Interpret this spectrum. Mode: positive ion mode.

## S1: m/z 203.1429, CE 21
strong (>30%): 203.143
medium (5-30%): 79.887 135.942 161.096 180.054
Best ion formula, uncertain: C14H19O+. It comes off at 1470 s.

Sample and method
Species: Homo sapiens; human cytomegalovirus
Acquired on: Thermo Orbitrap Exploris 240
Study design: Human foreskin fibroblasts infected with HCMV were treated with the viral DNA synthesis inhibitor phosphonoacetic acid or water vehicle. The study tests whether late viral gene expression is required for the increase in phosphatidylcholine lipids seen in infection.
Method: positive mode, reversed phase C18
Strain: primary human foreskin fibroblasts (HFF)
Time: 72 hours post infection
Material: cultured primary fibroblast cells
Treatment: HCMV infection with vehicle (water)
Data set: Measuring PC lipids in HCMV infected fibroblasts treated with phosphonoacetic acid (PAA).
